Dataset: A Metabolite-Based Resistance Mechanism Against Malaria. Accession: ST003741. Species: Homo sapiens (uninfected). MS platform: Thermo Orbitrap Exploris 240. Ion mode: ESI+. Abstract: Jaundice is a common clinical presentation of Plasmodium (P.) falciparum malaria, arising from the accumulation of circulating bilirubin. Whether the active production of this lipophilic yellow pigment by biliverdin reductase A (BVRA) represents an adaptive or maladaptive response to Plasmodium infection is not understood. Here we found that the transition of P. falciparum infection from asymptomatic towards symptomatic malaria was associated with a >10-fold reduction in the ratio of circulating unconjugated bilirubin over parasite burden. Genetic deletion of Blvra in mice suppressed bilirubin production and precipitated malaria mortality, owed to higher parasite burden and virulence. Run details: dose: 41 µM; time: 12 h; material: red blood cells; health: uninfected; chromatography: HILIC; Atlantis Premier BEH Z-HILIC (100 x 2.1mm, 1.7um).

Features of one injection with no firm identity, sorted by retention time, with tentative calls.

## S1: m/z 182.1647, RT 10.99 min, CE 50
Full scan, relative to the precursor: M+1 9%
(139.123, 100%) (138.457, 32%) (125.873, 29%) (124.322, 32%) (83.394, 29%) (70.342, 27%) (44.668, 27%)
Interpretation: The ion is C10H20N3+. This scan alone may not settle the call. Much of the strong signal is not assigned to this ion.

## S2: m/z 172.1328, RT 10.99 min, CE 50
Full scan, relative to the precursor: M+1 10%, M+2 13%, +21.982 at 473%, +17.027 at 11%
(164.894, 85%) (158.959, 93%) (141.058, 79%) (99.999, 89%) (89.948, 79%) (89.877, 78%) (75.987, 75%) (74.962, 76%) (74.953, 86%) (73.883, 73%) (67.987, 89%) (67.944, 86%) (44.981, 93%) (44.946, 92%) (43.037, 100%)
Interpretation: Best ion formula, uncertain: C9H18NO2+. Much of the strong signal is not assigned to this ion.

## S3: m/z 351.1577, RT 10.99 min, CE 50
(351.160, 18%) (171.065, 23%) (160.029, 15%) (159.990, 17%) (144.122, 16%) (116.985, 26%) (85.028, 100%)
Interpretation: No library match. No confident formula. Low-mass fragments fit 171.065 C8H11O4+, 85.028 C4H5O2+. The spectrum may be mixed.
